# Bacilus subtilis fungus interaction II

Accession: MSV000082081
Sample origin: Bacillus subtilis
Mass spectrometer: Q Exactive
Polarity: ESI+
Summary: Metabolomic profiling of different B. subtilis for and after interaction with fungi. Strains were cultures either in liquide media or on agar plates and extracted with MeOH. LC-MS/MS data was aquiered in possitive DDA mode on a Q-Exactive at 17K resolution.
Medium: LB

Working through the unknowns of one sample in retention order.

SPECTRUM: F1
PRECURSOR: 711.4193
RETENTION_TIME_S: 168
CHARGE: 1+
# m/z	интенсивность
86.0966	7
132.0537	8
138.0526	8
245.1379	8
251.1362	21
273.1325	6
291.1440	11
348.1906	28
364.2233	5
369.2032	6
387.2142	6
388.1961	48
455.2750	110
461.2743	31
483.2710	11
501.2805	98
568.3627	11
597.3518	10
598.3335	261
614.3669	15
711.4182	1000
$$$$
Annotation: C34H56N8NaO7+; most likely C34H56N8O7 as [M+Na]+. No structure assigned. Confidence 0.99.
Assigned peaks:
388.1961 = C17H27N5NaO4+
501.2805 = C23H38N6NaO5+
598.3335 = C28H45N7NaO6+
614.3669 = C31H48N7O6+ (C3H8NNaO lost)
711.4182 = C34H56N8NaO7+ precursor
Possible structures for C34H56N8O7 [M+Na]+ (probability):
CC(C)CC(NC(=O)C1CCCN1C(=O)C(CC(C)C)NC(=O)C1CCCN1C(=O)C(CC(C)C)NC(=O)C(N)Cc1cnc[nH]1)C(=O)O, p=0.27
other, p=0.73

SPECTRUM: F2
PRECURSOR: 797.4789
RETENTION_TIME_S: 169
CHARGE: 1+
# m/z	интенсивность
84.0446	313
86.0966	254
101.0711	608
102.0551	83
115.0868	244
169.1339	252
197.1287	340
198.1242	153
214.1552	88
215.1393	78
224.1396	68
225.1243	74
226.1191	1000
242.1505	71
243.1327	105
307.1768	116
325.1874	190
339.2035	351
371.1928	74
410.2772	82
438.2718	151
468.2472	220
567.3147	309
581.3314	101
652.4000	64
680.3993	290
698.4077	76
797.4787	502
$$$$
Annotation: C37H65N8O11+; most likely C37H64N8O11 as [M+H]+. No structure assigned. Confidence 0.79.
Assigned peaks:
84.0446 = C4H6NO+
86.0966 = C5H12N+
101.0711 = C4H9N2O+
102.0551 = C4H8NO2+
115.0868 = C5H11N2O+
169.1339 = C9H17N2O+
197.1287 = C10H17N2O2+
198.1242 = C9H16N3O2+
214.1552 = C10H20N3O2+
215.1393 = C10H19N2O3+
224.1396 = C11H18N3O2+
225.1243 = C11H17N2O3+
226.1191 = C10H16N3O3+
242.1505 = C11H20N3O3+
243.1327 = C9H17N5O3+•
307.1768 = C15H23N4O3+
325.1874 = C15H25N4O4+
410.2772 = C20H36N5O4+
567.3147 = C26H43N6O8+
698.4077 = C32H56N7O10+ (C5H9NO lost)
797.4787 = C37H65N8O11+ precursor

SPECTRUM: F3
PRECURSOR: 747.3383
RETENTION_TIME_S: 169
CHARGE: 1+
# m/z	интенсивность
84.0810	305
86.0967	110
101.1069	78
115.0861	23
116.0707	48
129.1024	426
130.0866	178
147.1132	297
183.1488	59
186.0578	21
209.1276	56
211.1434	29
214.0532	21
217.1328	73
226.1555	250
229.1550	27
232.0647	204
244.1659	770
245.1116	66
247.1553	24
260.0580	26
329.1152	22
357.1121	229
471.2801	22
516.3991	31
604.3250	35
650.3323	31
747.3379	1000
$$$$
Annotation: Small ions: 147.1132 C6H15N2O2+, 130.0866 C6H12NO2+, 129.1024 C6H13N2O+, 116.0707 C5H10NO2+, 101.1069 C5H13N2+, 86.0967 C5H12N+, 84.0810 C5H10N+. Commonly read as 84.0810 (lysine or pipecolate immonium), though other structures fit. No confident formula. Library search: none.

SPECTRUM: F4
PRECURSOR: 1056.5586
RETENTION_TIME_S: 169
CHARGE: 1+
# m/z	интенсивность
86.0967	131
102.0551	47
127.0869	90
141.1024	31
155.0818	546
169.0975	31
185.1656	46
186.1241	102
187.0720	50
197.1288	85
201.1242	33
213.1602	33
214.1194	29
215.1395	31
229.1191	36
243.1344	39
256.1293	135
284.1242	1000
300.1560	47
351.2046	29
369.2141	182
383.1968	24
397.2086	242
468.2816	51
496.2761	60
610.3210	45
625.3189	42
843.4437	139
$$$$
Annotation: Small ions: 155.0818 C7H11N2O2+, 127.0869 C6H11N2O+, 86.0967 C5H12N+. No confident formula. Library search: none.

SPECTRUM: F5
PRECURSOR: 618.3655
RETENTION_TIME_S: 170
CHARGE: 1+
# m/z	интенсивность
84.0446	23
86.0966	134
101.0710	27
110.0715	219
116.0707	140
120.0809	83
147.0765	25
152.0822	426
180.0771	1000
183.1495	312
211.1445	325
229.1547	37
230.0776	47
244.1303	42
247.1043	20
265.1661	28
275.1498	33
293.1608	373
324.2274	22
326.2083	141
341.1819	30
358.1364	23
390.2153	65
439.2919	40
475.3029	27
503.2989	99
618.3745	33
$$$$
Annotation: Small ions: 152.0822 C7H10N3O+, 120.0809 C8H10N+, 116.0707 C5H10NO2+, 110.0715 C5H8N3+, 86.0966 C5H12N+. Commonly read as 110.0715 (histidine immonium), though other structures fit. Formula candidates: C35H48N5O5+ 0.20. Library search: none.

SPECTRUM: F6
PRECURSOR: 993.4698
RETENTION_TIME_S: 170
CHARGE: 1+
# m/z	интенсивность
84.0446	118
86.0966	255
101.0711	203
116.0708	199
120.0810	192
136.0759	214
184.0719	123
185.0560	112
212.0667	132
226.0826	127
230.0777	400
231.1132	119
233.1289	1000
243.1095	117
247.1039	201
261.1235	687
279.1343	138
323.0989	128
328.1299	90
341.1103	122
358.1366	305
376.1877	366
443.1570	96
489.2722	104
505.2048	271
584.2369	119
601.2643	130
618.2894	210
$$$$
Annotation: C47H65N10O14+; most likely C47H64N10O14 as [M+H]+. No structure assigned. Confidence 0.72.
Assigned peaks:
84.0446 = C4H6NO+
86.0966 = C5H12N+
101.0711 = C4H9N2O+
116.0708 = C5H10NO2+
120.0810 = C8H10N+
136.0759 = C8H10NO+
184.0719 = C7H10N3O3+
185.0560 = C7H9N2O4+
212.0667 = C8H10N3O4+
226.0826 = C9H12N3O4+
230.0777 = C8H12N3O5+
231.1132 = C13H15N2O2+
233.1289 = C13H17N2O2+
247.1039 = C8H15N4O5+
261.1235 = C14H17N2O3+
279.1343 = C14H19N2O4+
323.0989 = C13H15N4O6+

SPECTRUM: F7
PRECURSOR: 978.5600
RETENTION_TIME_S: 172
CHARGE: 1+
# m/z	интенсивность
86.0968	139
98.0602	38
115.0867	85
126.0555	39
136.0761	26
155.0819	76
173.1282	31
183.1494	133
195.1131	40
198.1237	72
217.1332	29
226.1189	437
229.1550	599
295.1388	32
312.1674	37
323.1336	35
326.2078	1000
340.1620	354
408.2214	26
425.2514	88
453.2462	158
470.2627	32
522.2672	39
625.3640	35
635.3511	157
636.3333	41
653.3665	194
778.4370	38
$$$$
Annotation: C45H76N11O13+; most likely C45H75N11O13 as [M+H]+. No structure assigned. Confidence 0.75.
Assigned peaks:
86.0968 = C5H12N+
115.0867 = C5H11N2O+
155.0819 = C7H11N2O2+
183.1494 = C10H19N2O+
195.1131 = C10H15N2O2+
198.1237 = C9H16N3O2+
226.1189 = C10H16N3O3+
229.1550 = C11H21N2O3+
326.2078 = C16H28N3O4+
340.1620 = C14H22N5O5+

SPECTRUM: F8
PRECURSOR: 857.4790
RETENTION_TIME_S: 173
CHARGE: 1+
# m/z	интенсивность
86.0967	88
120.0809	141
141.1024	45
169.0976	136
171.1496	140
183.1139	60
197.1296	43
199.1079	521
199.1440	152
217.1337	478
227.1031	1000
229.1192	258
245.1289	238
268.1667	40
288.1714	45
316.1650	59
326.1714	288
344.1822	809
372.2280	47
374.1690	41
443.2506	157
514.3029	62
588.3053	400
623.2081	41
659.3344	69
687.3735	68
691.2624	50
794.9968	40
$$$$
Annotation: Best ion formula, uncertain: C42H65N8O11+. Confidence 0.68.
Assigned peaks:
86.0967 = C5H12N+
120.0809 = C8H10N+
141.1024 = C7H13N2O+
169.0976 = C8H13N2O2+
171.1496 = C9H19N2O+
183.1139 = C9H15N2O2+
197.1296 = C10H17N2O2+
199.1079 = C9H15N2O3+
199.1440 = C10H19N2O2+
217.1337 = C13H17N2O+
227.1031 = C10H15N2O4+
245.1289 = C14H17N2O2+
288.1714 = C16H22N3O2+
326.1714 = C15H24N3O5+
344.1822 = C15H26N3O6+
372.2280 = C21H30N3O3+
Possible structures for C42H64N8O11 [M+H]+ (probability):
CC(NC(=O)C(NC(=O)C(N)C(C)C)C(C)C)C(=O)N1CCCC1C(=O)NC(Cc1ccccc1)C(=O)N1CCCC1C(=O)NC(CCC(=O)O)C(=O)NC(C(=O)O)C(C)C (in silico), p=0.11
other, p=0.89

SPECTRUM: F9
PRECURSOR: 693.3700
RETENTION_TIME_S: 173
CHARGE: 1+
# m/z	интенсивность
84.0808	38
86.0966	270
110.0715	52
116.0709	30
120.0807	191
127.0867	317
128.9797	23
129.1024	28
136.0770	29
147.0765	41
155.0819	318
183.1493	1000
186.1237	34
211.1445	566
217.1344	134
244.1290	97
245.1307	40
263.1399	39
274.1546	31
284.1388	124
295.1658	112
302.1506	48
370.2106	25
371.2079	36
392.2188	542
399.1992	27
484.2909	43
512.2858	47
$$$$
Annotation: Small ions: 155.0819 C7H11N2O2+, 127.0867 C6H11N2O+, 120.0807 C8H10N+, 110.0715 C5H8N3+, 86.0966 C5H12N+. Commonly read as 120.0807 (phenylalanine immonium), 86.0966 (leucine or isoleucine immonium), though other structures fit. No confident formula. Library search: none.

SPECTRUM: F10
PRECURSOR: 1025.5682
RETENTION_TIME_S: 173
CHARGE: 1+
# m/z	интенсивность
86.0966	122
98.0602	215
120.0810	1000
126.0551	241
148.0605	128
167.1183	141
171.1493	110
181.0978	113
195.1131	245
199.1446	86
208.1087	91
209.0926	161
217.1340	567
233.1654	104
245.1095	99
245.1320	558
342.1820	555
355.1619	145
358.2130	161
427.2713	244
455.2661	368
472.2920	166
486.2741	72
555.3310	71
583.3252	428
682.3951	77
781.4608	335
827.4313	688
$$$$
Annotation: Best ion formula, uncertain: C50H77N10O13+. Confidence 0.53.
Assigned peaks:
86.0966 = C5H12N+
98.0602 = C5H8NO+
120.0810 = C8H10N+
126.0551 = C6H8NO2+
148.0605 = C5H10NO4+
167.1183 = C9H15N2O+
171.1493 = C9H19N2O+
181.0978 = C9H13N2O2+
195.1131 = C10H15N2O2+
199.1446 = C10H19N2O2+
208.1087 = C10H14N3O2+
209.0926 = C10H13N2O3+
217.1340 = C13H17N2O+
233.1654 = C14H21N2O+
245.1095 = C5H17N4O7+
342.1820 = C19H24N3O3+
358.2130 = C20H28N3O3+
427.2713 = C24H35N4O3+
486.2741 = C26H32N9O+

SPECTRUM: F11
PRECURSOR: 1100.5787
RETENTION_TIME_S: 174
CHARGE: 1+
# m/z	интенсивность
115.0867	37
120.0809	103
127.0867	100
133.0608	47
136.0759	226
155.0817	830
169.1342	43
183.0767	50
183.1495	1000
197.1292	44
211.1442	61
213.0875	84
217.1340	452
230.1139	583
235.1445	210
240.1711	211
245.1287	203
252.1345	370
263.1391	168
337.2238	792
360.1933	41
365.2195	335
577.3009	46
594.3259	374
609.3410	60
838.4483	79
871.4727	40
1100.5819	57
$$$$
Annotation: Tentatively CCC(C)C(NC(=O)C1CCCN1C(=O)CNC(=O)C1CCCN1C(=O)C(Cc1ccccc1)NC(=O)C1CCCN1C(=O)C(Cc1ccc(O)cc1)NC(=O)C(N)C(C)C)C(=O)N1CCCC1C(=O)NC(CC(N)=O)C(=O)O or a related isomer (C55H77N11O13, [M+H]+). Confidence 0.51.
Assigned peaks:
120.0809 = C8H10N+
127.0867 = C6H11N2O+
133.0608 = C4H9N2O3+
136.0759 = C8H10NO+
155.0817 = C7H11N2O2+
169.1342 = C9H17N2O+
183.0767 = C8H11N2O3+
183.1495 = C10H19N2O+
197.1292 = C10H17N2O2+
211.1442 = C11H19N2O2+
213.0875 = C9H13N2O4+
217.1340 = C13H17N2O+
230.1139 = C9H16N3O4+
235.1445 = C13H19N2O2+
240.1711 = C12H22N3O2+
245.1287 = C14H17N2O2+
252.1345 = C12H18N3O3+
263.1391 = C14H19N2O3+
337.2238 = C17H29N4O3+
1100.5819 = C55H78N11O13+ precursor
Possible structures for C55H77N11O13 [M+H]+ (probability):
CCC(C)C(NC(=O)C1CCCN1C(=O)CNC(=O)C1CCCN1C(=O)C(Cc1ccccc1)NC(=O)C1CCCN1C(=O)C(Cc1ccc(O)cc1)NC(=O)C(N)C(C)C)C(=O)N1CCCC1C(=O)NC(CC(N)=O)C(=O)O, p=0.20
other, p=0.80

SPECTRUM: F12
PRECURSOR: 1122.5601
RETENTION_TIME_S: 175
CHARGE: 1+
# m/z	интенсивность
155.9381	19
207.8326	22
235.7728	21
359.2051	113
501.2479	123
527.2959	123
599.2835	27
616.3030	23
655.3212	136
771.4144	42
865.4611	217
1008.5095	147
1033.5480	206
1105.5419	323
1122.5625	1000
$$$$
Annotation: C55H77N11NaO13+; most likely C55H77N11O13 as [M+Na]+. No structure assigned. Another ion of the same compound would help confirm this. Confidence 0.90.
Assigned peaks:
1033.5480 = C53H74N10NaO10+ (C2H3NO3 lost)
1122.5625 = C55H77N11NaO13+ precursor

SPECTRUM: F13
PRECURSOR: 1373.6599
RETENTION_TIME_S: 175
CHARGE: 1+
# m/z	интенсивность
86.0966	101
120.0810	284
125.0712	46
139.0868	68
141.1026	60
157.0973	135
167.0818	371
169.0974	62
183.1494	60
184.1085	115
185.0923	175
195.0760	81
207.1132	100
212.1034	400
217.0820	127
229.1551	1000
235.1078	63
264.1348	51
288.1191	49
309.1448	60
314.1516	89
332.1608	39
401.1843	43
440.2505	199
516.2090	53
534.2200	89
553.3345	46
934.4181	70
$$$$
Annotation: Small ions: 169.0974 C8H13N2O2+, 167.0818 C8H11N2O2+, 157.0973 C7H13N2O2+, 141.1026 C7H13N2O+, 139.0868 C7H11N2O+, 120.0810 C8H10N+, 86.0966 C5H12N+. Commonly read as 120.0810 (phenylalanine immonium), though other structures fit. No confident formula. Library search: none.

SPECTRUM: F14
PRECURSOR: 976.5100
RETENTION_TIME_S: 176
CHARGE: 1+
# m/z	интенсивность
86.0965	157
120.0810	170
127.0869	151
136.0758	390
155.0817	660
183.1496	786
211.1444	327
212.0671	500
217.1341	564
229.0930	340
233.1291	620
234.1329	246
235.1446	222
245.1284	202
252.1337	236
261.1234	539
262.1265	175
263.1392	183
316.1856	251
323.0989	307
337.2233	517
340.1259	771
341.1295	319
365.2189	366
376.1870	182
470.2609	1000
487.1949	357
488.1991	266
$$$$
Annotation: Small ions: 155.0817 C7H11N2O2+, 136.0758 C8H10NO+, 127.0869 C6H11N2O+, 120.0810 C8H10N+, 86.0965 C5H12N+. Commonly read as 136.0758 (tyrosine immonium), 120.0810 (phenylalanine immonium), 86.0965 (leucine or isoleucine immonium), though other structures fit. No confident formula. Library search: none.

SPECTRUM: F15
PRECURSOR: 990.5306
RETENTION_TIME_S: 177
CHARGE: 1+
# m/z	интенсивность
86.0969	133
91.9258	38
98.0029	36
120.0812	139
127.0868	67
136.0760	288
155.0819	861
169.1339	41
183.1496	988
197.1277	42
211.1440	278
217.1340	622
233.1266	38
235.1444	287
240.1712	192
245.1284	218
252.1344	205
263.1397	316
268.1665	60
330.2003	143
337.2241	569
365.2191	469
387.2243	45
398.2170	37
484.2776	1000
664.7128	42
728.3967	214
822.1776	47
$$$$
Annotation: C50H72N9O12+; most likely C50H71N9O12 as [M+H]+. No structure assigned. Confidence 0.81.
Assigned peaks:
86.0969 = C5H12N+
120.0812 = C8H10N+
127.0868 = C6H11N2O+
136.0760 = C8H10NO+
155.0819 = C7H11N2O2+
169.1339 = C9H17N2O+
183.1496 = C10H19N2O+
211.1440 = C11H19N2O2+
217.1340 = C13H17N2O+
235.1444 = C13H19N2O2+
240.1712 = C12H22N3O2+
245.1284 = C14H17N2O2+
252.1344 = C12H18N3O3+
263.1397 = C14H19N2O3+
268.1665 = C13H22N3O3+
330.2003 = C11H24N9O3+
337.2241 = C17H29N4O3+

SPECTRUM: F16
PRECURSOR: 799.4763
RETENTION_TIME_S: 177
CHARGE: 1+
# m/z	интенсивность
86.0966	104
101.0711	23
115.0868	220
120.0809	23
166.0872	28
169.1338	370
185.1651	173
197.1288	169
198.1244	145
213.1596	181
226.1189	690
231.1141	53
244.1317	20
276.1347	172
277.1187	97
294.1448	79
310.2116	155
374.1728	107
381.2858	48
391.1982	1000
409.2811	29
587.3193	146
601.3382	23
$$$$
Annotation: C40H63N8O9+; most likely C40H62N8O9 as [M+H]+. No structure assigned. Confidence 0.90.
Assigned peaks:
86.0966 = C5H12N+
115.0868 = C5H11N2O+
169.1338 = C9H17N2O+
185.1651 = C10H21N2O+
197.1288 = C10H17N2O2+
198.1244 = C9H16N3O2+
213.1596 = C11H21N2O2+
226.1189 = C10H16N3O3+
231.1141 = C13H15N2O2+
276.1347 = C14H18N3O3+
277.1187 = C14H17N2O4+
294.1448 = C14H20N3O4+
310.2116 = C14H26N6O2+•
587.3193 = C29H43N6O7+

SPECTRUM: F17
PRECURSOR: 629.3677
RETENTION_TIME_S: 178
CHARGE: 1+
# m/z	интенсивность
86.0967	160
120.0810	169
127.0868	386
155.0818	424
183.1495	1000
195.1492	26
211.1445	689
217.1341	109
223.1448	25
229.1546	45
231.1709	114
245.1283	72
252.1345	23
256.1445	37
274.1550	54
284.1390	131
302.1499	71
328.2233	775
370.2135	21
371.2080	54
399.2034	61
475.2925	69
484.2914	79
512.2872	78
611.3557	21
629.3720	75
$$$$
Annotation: Tentatively CCC(C)C(NC(=O)C1CCCN1C(=O)C(Cc1ccccc1)NC(=O)C1CCCN1C(=O)CN)C(=O)NC(C(=O)O)C(C)C or a related isomer (C32H48N6O7, [M+H]+). Confidence 0.52.
Assigned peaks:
86.0967 = C5H12N+
120.0810 = C8H10N+
127.0868 = C6H11N2O+
155.0818 = C7H11N2O2+
183.1495 = C10H19N2O+
211.1445 = C11H19N2O2+
217.1341 = C13H17N2O+
229.1546 = C11H21N2O3+
231.1709 = C11H23N2O3+
245.1283 = C14H17N2O2+
274.1550 = C15H20N3O2+
284.1390 = C16H18N3O2+
302.1499 = C16H20N3O3+
328.2233 = C16H30N3O4+
399.2034 = C21H27N4O4+
475.2925 = C25H39N4O5+
484.2914 = C26H38N5O4+
512.2872 = C27H38N5O5+
629.3720 = C32H49N6O7+ precursor
Possible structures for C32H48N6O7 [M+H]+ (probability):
CCC(C)C(NC(=O)C1CCCN1C(=O)C(Cc1ccccc1)NC(=O)C1CCCN1C(=O)CN)C(=O)NC(C(=O)O)C(C)C, p=0.42
CC(C)CC(NC(=O)C1CCCN1C(=O)C(Cc1ccccc1)NC(=O)C1CCCN1C(=O)CN)C(=O)NC(C(=O)O)C(C)C (in silico), p=0.07
other, p=0.51

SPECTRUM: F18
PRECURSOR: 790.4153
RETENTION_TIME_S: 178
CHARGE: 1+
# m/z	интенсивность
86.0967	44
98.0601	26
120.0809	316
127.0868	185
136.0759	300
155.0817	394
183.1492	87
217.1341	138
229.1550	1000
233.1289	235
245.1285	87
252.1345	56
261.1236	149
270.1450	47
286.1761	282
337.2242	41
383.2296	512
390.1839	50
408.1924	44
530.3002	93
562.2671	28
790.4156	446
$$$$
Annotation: Likely CCC(C)C(NC(=O)C1CCCN1C(=O)CNC(=O)C1CCCN1C(=O)C(Cc1ccccc1)NC(=O)C1CCCN1C(=O)C(N)Cc1ccc(O)cc1)C(=O)O or a close isomer (C41H55N7O9, [M+H]+). Confidence 0.72.
Assigned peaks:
86.0967 = C5H12N+
120.0809 = C8H10N+
127.0868 = C6H11N2O+
136.0759 = C8H10NO+
155.0817 = C7H11N2O2+
183.1492 = C10H19N2O+
217.1341 = C13H17N2O+
229.1550 = C11H21N2O3+
233.1289 = C13H17N2O2+
245.1285 = C14H17N2O2+
252.1345 = C12H18N3O3+
261.1236 = C14H17N2O3+
270.1450 = C12H20N3O4+
286.1761 = C13H24N3O4+
337.2242 = C17H29N4O3+
383.2296 = C18H31N4O5+
790.4156 = C41H56N7O9+ precursor
Possible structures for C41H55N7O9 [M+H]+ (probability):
CCC(C)C(NC(=O)C1CCCN1C(=O)CNC(=O)C1CCCN1C(=O)C(Cc1ccccc1)NC(=O)C1CCCN1C(=O)C(N)Cc1ccc(O)cc1)C(=O)O, p=0.72
other, p=0.28

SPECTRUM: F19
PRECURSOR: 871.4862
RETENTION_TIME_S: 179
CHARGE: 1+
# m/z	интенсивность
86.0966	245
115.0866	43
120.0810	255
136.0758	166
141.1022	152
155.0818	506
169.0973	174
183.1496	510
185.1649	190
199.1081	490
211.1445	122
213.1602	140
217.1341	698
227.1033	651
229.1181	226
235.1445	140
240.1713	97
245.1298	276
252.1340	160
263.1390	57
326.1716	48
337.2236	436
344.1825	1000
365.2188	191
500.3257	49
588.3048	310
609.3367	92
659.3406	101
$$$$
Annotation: Small ions: 169.0973 C8H13N2O2+, 155.0818 C7H11N2O2+, 141.1022 C7H13N2O+, 136.0758 C8H10NO+, 120.0810 C8H10N+, 86.0966 C5H12N+. Commonly read as 136.0758 (tyrosine immonium), 120.0810 (phenylalanine immonium), 86.0966 (leucine or isoleucine immonium), though other structures fit. No confident formula. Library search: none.
